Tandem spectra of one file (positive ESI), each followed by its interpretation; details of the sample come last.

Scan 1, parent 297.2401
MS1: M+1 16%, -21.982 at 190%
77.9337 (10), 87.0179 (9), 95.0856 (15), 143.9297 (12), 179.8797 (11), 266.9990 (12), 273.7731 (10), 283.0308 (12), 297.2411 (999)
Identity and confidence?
Composition C16H34NaO3+; not identified further. Another ion of the same compound would help confirm this. RT = 10.4 min CE 35.

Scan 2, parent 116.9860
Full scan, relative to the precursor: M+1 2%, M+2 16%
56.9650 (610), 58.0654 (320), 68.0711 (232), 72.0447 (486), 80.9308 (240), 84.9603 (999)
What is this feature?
Likely inorganic or metal-containing ion. RT = 10.4 min CE 35.

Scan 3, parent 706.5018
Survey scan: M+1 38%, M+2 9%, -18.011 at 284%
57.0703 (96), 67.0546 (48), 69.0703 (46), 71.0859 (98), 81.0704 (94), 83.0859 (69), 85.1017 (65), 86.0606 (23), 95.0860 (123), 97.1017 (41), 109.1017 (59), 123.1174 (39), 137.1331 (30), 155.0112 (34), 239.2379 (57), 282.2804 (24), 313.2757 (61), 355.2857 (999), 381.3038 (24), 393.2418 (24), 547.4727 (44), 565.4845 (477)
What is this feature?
Tentative composition C37H73NO9P+. Likely class: Glycerophospholipids. RT = 10.4 min CE 35.
Peak assignments: 565.4845 C35H65O5+ (loss of C2H8NO4P) | 355.2857 C21H39O4+ | 313.2757 C19H37O3+ | 239.2379 C16H31O+ | 109.1017 C8H13+ | 97.1017 C7H13+ | 95.0860 C7H11+ | 85.1017 C6H13+ | 83.0859 C6H11+ | 81.0704 C6H9+ | 71.0859 C5H11+ | 69.0703 C5H9+ | 67.0546 C5H7+ | 57.0703 C4H9+

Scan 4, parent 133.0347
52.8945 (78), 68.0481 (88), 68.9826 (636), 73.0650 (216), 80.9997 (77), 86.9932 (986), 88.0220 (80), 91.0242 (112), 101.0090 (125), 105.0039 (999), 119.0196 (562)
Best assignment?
Reads as magnesium adduct ion (MgC3H9O4+). The spectrum may be mixed. RT = 10.4 min CE 35.

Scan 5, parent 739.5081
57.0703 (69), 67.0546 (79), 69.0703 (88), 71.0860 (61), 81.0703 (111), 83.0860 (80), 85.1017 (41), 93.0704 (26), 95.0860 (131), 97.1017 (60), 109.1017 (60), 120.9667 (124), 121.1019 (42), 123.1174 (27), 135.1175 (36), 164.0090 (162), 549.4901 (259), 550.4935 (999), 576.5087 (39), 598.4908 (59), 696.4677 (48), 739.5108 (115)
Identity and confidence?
Tentative composition C39H74NNaO8P+. The selected precursor is its M+1 isotope peak. The spectrum may be mixed. RT = 10.4 min CE 35.

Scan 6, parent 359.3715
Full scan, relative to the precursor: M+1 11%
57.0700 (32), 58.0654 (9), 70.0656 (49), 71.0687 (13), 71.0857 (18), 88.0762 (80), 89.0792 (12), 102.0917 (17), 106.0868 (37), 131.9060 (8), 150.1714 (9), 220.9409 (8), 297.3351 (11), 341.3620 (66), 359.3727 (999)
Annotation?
Composition C22H48NO2+; not identified further. The selected precursor is its M+1 isotope peak. RT = 10.5 min CE 35.

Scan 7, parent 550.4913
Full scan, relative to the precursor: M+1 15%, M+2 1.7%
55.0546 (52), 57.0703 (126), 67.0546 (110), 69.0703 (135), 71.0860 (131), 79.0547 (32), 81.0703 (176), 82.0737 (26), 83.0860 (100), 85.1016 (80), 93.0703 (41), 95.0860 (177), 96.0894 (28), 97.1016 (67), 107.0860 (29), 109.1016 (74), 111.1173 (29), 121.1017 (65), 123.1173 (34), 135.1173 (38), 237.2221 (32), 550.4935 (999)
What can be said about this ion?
Tentative composition C35H65O4+. RT = 10.5 min CE 35.

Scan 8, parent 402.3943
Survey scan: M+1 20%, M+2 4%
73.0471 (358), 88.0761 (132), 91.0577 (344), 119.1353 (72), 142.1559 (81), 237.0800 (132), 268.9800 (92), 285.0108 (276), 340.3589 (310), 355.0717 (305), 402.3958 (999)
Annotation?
Likely siloxane background ion. RT = 10.5 min CE 35.

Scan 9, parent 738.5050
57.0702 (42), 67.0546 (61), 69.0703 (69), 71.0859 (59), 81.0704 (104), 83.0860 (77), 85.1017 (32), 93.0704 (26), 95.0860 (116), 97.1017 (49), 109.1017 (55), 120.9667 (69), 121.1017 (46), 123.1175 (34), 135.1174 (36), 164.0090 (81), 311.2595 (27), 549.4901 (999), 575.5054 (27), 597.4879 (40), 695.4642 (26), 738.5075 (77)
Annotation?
Ion C39H74NNaO8P+, likely [M+Na]+ of C39H74NO8P; structure open. The spectrum may be mixed. RT = 10.5 min CE 35.
Peak assignments: 738.5075 C39H74NNaO8P+ (precursor) | 549.4901 C35H65O4+ (loss of C4H9NNaO4P) | 164.0090 C2H8NNaO4P+ | 121.1017 C9H13+ | 109.1017 C8H13+ | 97.1017 C7H13+ | 95.0860 C7H11+ | 83.0860 C6H11+ | 81.0704 C6H9+ | 71.0859 C5H11+ | 69.0703 C5H9+ | 67.0546 C5H7+ | 57.0702 C4H9+

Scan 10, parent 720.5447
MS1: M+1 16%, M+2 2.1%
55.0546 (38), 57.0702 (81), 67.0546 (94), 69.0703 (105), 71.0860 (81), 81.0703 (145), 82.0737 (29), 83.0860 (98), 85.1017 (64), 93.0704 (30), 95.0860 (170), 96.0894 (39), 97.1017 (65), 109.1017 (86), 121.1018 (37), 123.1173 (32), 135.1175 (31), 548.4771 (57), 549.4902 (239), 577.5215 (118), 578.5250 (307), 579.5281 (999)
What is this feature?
Neutral losses: C2H8NO4P to 579.5281. Small ions: 109.1017 C8H13+, 97.1017 C7H13+, 95.0860 C7H11+, 85.1017 C6H13+, 83.0860 C6H11+, 81.0703 C6H9+, 71.0860 C5H11+, 69.0703 C5H9+, 67.0546 C5H7+, 57.0702 C4H9+. RT = 10.5 min CE 35.

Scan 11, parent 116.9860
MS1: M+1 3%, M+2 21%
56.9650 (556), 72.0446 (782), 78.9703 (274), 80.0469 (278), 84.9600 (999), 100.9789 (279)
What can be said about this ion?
Likely inorganic or metal-containing ion. This scan alone may not settle the call. RT = 10.5 min CE 35.

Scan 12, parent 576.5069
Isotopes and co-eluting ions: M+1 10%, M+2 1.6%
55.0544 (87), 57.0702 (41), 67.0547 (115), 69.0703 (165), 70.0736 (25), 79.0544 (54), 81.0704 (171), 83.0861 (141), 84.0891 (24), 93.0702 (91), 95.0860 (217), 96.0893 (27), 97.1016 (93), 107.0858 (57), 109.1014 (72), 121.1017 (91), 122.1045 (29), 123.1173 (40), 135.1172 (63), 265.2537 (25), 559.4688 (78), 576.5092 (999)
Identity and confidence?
Small ions: 135.1172 C10H15+, 123.1173 C9H15+, 121.1017 C9H13+, 109.1014 C8H13+, 107.0858 C8H11+, 97.1016 C7H13+, 95.0860 C7H11+, 93.0702 C7H9+, 83.0861 C6H11+, 81.0704 C6H9+, 79.0544 C6H7+, 69.0703 C5H9+, 67.0547 C5H7+, 57.0702 C4H9+, 55.0544 C4H7+. RT = 10.5 min CE 35.

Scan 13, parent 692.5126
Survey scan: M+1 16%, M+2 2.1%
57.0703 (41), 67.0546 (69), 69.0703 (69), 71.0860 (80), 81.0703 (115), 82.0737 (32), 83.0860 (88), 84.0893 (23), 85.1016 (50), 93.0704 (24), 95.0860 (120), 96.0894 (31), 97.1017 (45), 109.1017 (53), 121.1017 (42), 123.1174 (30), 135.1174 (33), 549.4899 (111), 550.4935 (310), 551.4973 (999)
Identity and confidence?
Neutral losses: C2H8NO4P to 551.4973. Small ions: 109.1017 C8H13+, 95.0860 C7H11+, 85.1016 C6H13+, 83.0860 C6H11+, 81.0703 C6H9+, 71.0860 C5H11+, 69.0703 C5H9+, 67.0546 C5H7+. RT = 10.6 min CE 35.

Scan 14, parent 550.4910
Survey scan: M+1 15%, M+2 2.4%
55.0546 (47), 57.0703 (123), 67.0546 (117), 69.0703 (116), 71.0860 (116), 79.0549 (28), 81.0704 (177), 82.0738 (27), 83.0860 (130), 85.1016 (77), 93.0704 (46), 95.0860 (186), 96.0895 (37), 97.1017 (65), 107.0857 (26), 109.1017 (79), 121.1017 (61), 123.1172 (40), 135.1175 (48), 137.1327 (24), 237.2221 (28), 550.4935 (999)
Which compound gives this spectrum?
Tentative composition C35H65O4+. RT = 10.6 min CE 35.

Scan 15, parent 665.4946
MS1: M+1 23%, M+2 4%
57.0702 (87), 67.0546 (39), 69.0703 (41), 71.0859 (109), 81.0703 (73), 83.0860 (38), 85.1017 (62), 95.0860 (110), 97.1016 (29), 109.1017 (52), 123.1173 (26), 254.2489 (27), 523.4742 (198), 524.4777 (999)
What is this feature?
Composition C35H71NO8P+; not identified further. The selected precursor is its M+1 isotope peak. RT = 10.6 min CE 35.

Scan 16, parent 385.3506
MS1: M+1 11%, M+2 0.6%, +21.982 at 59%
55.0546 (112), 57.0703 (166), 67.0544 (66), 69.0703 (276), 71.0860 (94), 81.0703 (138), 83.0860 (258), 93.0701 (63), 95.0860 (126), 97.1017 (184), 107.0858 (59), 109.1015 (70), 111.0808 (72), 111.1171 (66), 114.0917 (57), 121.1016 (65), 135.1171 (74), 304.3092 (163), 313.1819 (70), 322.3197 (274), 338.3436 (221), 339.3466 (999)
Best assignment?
Ion C23H46NO3+, likely [M+H]+ of C23H45NO3; structure open. The selected precursor is its M+1 isotope peak. RT = 10.6 min CE 35.

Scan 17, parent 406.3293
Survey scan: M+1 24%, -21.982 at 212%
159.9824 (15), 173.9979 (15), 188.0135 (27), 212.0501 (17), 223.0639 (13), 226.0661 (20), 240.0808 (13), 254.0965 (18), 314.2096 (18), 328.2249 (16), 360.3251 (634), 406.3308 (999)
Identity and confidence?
Composition C23H45NNaO3+; not identified further. This scan alone may not settle the call. RT = 10.6 min CE 35.
Peak assignments: 406.3308 C23H45NNaO3+ (precursor) | 360.3251 C22H43NNaO+ (loss of CH2O2)
Ranked candidates for C23H45NO3 [M+Na]+: Serinolamide A, CCCCCCCCCCCCCC=CCCC(=O)N(C)C(CO)COC: 21% | 11-(dodecanoylamino)undecanoic acid, CCCCCCCCCCCC(=O)NCCCCCCCCCCC(=O)O: 3% | something else: 76%

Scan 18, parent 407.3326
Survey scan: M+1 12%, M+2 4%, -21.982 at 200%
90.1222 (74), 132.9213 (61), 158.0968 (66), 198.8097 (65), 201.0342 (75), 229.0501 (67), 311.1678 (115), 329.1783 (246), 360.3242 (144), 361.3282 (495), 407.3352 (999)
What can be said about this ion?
Tentative composition C23H45NNaO3+. The selected precursor is its M+1 isotope peak. RT = 10.6 min CE 35.

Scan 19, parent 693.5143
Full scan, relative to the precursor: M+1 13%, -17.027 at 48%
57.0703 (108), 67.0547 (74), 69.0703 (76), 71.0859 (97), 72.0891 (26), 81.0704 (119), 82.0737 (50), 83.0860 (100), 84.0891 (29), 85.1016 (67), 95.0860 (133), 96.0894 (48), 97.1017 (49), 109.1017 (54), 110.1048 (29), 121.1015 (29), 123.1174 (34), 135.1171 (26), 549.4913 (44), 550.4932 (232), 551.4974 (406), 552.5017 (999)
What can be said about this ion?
Small ions: 109.1017 C8H13+, 95.0860 C7H11+, 85.1016 C6H13+, 83.0860 C6H11+, 81.0704 C6H9+, 71.0859 C5H11+, 69.0703 C5H9+, 67.0547 C5H7+, 57.0703 C4H9+. RT = 10.6 min CE 35.

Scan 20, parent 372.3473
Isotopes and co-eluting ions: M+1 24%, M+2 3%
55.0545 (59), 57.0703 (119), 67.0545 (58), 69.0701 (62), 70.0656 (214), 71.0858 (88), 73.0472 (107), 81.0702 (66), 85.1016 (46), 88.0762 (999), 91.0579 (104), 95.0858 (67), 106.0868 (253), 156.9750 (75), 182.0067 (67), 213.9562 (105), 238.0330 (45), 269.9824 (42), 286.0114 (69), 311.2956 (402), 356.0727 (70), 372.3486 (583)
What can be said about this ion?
Ion C22H46NO3+, likely [M+H]+ of C22H45NO3; structure open. Likely class: Fatty Acyls. RT = 10.7 min CE 35.
Peak assignments: 372.3486 C22H46NO3+ (precursor) | 311.2956 C20H39O2+ (loss of C2H7NO) | 106.0868 C4H12NO2+ | 95.0858 C7H11+ | 88.0762 C4H10NO+ | 85.1016 C6H13+ | 81.0702 C6H9+ | 71.0858 C5H11+ | 70.0656 C4H8N+ | 69.0701 C5H9+ | 67.0545 C5H7+ | 57.0703 C4H9+ | 55.0545 C4H7+
Ranked candidates for C22H45NO3 [M+H]+: N,N-bis(2-hydroxyethyl)octadecanamide, CCCCCCCCCCCCCCCCCC(=O)N(CCO)CCO: 30% | 2-(2-hydroxyethylamino)ethyl octadecanoate, CCCCCCCCCCCCCCCCCC(=O)OCCNCCO: 7% | something else: 63%

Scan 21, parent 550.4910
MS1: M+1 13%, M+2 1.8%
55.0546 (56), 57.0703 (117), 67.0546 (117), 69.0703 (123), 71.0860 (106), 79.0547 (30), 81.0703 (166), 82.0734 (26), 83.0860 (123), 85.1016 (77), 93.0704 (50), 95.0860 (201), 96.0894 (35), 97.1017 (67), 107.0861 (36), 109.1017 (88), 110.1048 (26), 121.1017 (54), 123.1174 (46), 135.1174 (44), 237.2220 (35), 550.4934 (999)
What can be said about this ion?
Tentative composition C35H65O4+. RT = 10.7 min CE 35.

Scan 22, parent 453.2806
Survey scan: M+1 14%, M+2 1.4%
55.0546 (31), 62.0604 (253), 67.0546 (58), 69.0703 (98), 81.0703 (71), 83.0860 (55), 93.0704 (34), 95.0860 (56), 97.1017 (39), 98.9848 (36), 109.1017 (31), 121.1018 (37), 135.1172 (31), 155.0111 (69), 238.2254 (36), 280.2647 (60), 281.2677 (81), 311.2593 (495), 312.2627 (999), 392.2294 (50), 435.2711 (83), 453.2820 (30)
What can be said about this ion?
Composition C21H43NO7P+; not identified further. The selected precursor is its M+1 isotope peak. RT = 10.7 min CE 35.

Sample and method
Source: Vibrio cholerae
Instrument: Thermo Fusion Orbitrap
Sample: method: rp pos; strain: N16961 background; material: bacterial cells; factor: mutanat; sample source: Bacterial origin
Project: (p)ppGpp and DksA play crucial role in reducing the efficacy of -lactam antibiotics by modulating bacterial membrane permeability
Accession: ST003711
